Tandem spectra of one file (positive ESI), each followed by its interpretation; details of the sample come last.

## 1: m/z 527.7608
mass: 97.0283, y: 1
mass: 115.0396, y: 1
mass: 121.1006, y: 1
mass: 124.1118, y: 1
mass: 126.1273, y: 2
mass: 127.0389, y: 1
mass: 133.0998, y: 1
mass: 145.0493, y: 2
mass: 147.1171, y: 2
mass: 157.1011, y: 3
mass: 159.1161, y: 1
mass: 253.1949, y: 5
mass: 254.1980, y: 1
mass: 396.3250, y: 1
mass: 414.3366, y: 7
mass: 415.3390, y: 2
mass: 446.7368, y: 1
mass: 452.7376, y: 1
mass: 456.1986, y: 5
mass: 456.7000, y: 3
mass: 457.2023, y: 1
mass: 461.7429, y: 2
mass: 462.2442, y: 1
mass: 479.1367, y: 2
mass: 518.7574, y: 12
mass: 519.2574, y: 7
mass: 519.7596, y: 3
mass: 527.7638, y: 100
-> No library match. Formula: undetermined. By mass alone: 159.1161 C12H15+, 157.1011 C12H13+, 145.0493 C6H9O4+, 127.0389 C6H7O3+, 126.1273 C8H16N+, 124.1118 C8H14N+, 121.1006 C9H13+, 97.0283 C5H5O2+. RT 183 s.

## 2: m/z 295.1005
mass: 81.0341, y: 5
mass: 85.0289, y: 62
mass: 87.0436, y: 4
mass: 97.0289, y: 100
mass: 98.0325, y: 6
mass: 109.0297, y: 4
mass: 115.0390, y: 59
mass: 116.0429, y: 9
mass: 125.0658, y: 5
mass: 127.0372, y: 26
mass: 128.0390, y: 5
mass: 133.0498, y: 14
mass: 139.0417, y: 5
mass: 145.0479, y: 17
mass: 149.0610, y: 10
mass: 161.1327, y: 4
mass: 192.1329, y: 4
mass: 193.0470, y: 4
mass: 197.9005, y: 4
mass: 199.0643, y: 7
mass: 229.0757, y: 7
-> Ion formula C11H19O9+; adduct and structure open. A better scan would help confirm this. Estimated probability 0.97. RT 183 s.
Peaks:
- 133.0498: C5H9O4+
- 115.0390: C5H7O3+
- 97.0289: C5H5O2+
- 87.0436: C4H7O2+
- 85.0289: C4H5O2+
- 81.0341: C5H5O+

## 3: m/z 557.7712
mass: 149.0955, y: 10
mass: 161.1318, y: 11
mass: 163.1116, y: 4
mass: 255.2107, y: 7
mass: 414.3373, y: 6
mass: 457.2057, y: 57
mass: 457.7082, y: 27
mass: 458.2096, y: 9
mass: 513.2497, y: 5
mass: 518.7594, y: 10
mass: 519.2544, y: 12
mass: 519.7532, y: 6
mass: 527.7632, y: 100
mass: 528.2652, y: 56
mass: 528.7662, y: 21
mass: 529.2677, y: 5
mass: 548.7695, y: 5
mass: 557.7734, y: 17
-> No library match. Formula: undetermined. Mass differences fit CH2O to 527.7632. By mass alone: 161.1318 C12H17+, 149.0955 C10H13O+. RT 184 s.

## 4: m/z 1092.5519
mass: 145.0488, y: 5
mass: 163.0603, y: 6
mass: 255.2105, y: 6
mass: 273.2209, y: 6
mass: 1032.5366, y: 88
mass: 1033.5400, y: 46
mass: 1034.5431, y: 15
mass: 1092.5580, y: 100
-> Best ion formula, uncertain: C52H86NO23+. Estimated probability 0.53. RT 184 s.
Peaks:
- 1092.5580: precursor
- 1033.5400: C50H83NO21+•
- 1032.5366: C50H82NO21+
- 273.2209: C19H29O+
- 255.2105: C19H27+
- 163.0603: C6H11O5+
- 145.0488: C6H9O4+
Ranked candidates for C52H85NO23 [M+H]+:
- CC(=O)OC1CC(C)CNC12OC1CC3C4CCC5CC(OC6OC(CO)C(OC7OC(CO)C(O)C(OC8OCC(O)C(O)C8O)C7OC7OC(CO)C(O)C(O)C7O)C(O)C6O)CCC5(C)C4CCC3(C)C1C2C, p=40%
- something else, p=60%

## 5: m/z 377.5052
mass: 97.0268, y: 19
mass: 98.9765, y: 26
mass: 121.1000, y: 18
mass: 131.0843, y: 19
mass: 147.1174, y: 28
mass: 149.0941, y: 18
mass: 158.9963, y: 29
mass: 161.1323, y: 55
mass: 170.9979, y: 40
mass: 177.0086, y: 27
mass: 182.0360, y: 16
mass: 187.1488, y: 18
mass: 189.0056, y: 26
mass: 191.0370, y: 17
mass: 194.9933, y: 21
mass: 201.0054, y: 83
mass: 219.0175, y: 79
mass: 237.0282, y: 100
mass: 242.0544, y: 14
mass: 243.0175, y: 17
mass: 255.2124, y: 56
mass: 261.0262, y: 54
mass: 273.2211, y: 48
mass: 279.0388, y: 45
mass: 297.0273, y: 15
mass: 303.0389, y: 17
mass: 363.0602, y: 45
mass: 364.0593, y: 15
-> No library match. Formula: undetermined. By mass alone: 161.1323 C12H17+. RT 186 s.

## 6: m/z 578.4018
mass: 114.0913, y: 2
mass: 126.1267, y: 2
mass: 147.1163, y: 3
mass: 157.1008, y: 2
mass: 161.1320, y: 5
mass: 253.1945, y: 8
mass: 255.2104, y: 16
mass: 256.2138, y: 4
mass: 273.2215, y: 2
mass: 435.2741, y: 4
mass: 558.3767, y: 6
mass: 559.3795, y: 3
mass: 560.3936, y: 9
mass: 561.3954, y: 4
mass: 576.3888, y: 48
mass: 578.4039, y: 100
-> Ion formula C33H56NO7+; adduct and structure open. RT 186 s.

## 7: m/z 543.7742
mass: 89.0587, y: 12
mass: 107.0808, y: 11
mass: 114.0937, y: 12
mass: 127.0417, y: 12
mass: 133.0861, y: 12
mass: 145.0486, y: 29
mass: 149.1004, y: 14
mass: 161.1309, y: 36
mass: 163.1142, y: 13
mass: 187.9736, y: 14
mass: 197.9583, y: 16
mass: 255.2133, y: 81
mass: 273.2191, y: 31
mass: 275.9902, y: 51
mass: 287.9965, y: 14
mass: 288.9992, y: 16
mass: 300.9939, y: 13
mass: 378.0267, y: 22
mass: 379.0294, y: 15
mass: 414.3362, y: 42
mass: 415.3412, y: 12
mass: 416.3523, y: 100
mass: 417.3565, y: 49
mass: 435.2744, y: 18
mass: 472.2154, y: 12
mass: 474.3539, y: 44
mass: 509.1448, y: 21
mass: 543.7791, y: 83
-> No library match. Formula: undetermined. By mass alone: 133.0861 C6H13O3+, 107.0808 C3H11N2O2+. RT 187 s.

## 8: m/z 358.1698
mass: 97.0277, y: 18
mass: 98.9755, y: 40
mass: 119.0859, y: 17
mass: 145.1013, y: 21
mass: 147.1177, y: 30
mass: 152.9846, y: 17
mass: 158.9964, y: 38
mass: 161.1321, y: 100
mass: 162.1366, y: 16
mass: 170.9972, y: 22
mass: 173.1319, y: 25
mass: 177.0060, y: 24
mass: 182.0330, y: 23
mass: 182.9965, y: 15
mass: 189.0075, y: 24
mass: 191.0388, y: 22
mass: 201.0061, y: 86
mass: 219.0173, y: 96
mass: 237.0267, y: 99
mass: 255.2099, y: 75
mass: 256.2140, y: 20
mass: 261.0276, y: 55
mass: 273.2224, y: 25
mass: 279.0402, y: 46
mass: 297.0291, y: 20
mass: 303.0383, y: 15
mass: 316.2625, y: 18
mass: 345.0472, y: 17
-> Reads as calcium adduct ion (CaC10H30N4O7+). Estimated probability 0.55. RT 188 s.

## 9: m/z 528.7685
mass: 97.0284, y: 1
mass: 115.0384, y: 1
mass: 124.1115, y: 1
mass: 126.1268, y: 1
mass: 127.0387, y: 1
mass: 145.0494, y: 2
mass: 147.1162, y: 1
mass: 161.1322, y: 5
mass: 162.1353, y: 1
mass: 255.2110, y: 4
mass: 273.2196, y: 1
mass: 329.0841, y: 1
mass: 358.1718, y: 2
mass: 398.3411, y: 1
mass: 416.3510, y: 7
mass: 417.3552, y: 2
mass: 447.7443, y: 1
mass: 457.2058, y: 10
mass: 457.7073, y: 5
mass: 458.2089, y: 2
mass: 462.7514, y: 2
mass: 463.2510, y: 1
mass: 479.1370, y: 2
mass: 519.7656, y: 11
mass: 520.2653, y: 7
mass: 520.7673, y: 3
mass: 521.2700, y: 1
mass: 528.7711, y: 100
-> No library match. Formula: undetermined. By mass alone: 161.1322 C12H17+, 147.1162 C11H15+, 145.0494 C6H9O4+, 127.0387 C6H7O3+, 124.1115 C8H14N+, 115.0384 C5H7O3+, 97.0284 C5H5O2+. RT 190 s.

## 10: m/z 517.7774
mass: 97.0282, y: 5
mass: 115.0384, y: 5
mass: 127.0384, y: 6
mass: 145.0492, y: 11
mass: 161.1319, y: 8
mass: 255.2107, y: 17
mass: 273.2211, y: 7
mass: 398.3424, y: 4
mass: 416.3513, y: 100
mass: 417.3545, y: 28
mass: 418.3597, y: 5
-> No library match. Formula: undetermined. By mass alone: 161.1319 C12H17+, 145.0492 C6H9O4+, 127.0384 C6H7O3+, 97.0282 C5H5O2+. RT 191 s.

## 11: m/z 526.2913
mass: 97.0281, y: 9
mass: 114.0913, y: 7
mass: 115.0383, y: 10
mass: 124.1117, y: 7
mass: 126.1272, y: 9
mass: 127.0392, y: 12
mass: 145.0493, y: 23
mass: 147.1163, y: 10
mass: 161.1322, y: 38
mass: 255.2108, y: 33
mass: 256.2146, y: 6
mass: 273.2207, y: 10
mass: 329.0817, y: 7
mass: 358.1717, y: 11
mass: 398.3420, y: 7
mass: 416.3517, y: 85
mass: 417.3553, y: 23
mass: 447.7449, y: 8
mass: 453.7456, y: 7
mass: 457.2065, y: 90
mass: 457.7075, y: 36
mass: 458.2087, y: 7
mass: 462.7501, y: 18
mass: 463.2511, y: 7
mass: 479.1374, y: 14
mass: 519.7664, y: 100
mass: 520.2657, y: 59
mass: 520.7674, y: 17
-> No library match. Formula: undetermined. By mass alone: 161.1322 C12H17+, 147.1163 C11H15+, 145.0493 C6H9O4+, 127.0392 C6H7O3+, 126.1272 C8H16N+, 124.1117 C8H14N+, 115.0383 C5H7O3+, 114.0913 C6H12NO+, 97.0281 C5H5O2+. RT 191 s.

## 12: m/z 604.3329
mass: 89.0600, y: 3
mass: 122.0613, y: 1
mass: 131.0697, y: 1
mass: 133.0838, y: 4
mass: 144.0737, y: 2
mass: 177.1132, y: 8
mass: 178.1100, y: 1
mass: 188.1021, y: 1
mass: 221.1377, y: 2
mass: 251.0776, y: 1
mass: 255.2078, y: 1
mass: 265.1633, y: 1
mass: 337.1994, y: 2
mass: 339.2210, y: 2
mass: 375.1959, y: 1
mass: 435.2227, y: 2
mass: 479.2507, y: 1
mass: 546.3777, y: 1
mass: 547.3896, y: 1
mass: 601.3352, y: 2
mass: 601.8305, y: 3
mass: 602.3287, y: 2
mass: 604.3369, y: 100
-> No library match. Formula: undetermined. By mass alone: 131.0697 C6H11O3+, 89.0600 C4H9O2+. Possible markers: 89.0600 (polyethylene glycol unit). RT 194 s.

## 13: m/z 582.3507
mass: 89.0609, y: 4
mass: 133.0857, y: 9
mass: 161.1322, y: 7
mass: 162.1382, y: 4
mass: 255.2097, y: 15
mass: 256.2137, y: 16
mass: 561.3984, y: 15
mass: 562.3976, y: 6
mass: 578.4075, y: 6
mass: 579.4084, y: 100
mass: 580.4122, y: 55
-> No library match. Formula: undetermined. By mass alone: 161.1322 C12H17+, 133.0857 C6H13O3+. RT 195 s.

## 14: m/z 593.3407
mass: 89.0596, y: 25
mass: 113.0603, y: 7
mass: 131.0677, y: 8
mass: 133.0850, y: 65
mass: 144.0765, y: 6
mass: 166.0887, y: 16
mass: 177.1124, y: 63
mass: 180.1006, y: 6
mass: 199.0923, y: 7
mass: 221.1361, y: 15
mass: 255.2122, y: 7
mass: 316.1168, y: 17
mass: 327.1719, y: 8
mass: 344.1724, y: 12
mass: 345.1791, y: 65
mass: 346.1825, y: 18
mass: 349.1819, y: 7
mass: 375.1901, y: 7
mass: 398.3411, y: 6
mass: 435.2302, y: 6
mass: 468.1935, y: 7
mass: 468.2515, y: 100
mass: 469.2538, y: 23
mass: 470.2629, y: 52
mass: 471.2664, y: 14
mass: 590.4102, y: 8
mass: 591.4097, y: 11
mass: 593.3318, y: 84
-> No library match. Formula: undetermined. By mass alone: 144.0765 C5H10N3O2+, 89.0596 C4H9O2+. Possible markers: 89.0596 (polyethylene glycol unit). RT 195 s.

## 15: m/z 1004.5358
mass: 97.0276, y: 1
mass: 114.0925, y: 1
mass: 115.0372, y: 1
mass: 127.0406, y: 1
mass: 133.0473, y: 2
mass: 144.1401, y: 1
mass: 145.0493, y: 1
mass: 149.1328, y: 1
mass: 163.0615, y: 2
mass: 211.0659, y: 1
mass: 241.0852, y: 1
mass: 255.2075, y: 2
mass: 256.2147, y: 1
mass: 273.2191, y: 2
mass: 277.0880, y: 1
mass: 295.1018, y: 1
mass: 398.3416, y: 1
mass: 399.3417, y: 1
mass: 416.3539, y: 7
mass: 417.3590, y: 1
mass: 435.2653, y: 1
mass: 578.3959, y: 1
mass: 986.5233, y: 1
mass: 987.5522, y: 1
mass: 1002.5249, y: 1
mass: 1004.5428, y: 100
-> Ion formula C49H82NO20+; adduct and structure open. A better scan would help confirm this. RT 196 s.

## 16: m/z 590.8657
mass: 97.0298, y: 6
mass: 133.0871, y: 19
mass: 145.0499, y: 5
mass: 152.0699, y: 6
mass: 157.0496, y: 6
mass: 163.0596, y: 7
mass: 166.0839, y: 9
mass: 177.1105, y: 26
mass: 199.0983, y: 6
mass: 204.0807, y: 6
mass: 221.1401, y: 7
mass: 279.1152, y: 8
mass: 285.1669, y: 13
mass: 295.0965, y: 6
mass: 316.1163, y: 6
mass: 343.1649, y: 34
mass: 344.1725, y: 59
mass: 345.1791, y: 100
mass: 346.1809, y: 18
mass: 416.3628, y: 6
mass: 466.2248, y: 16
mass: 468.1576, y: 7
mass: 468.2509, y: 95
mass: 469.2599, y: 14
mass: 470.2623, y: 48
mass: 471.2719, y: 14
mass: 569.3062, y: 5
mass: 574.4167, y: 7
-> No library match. Formula: undetermined. By mass alone: 163.0596 C6H11O5+, 152.0699 C8H10NO2+. RT 197 s.

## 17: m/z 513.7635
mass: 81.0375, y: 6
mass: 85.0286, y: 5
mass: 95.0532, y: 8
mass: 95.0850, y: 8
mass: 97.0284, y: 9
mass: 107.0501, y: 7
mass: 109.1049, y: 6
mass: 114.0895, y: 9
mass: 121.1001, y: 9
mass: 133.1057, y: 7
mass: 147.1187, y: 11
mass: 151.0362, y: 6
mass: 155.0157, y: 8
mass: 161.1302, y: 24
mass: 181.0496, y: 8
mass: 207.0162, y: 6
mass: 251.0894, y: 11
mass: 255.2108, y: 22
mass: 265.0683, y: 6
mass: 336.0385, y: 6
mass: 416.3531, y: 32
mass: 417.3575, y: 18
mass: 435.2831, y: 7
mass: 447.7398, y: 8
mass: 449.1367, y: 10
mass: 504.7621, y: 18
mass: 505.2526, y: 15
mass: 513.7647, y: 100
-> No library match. Formula: undetermined. By mass alone: 97.0284 C5H5O2+, 95.0850 C7H11+, 85.0286 C4H5O2+. RT 197 s.

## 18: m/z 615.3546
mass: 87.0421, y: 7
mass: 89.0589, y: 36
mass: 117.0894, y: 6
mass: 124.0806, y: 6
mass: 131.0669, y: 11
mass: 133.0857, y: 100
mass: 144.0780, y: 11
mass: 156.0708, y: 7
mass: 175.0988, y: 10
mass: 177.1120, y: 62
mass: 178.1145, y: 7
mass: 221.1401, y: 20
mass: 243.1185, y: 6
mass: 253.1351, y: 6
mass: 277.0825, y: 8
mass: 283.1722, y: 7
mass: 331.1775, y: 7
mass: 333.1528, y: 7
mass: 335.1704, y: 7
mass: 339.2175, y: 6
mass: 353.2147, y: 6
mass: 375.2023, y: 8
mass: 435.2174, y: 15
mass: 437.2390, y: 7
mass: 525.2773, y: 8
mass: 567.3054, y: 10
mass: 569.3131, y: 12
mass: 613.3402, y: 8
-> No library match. Formula: undetermined. By mass alone: 133.0857 C6H13O3+, 89.0589 C4H9O2+. Possible markers: 133.0857 (polyethylene glycol unit), 89.0589 (polyethylene glycol unit). RT 199 s.

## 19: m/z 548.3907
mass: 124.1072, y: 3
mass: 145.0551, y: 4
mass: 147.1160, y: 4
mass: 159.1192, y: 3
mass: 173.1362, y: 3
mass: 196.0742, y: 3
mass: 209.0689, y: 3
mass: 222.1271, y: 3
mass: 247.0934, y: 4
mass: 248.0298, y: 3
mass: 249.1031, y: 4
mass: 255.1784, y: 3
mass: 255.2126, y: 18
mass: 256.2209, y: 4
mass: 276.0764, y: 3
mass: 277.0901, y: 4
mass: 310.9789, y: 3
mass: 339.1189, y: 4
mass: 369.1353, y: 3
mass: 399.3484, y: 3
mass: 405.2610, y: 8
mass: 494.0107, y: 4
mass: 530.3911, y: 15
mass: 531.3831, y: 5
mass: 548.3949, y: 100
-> Best ion formula, uncertain: C32H54NO6+. RT 203 s.

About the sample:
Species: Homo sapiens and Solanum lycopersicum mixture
Acquired on: maXis
Material: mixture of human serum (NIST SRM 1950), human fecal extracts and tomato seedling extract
Extract: 70/30 methanol/water, SPE Oasis HLB
Serum percent: 0
Title: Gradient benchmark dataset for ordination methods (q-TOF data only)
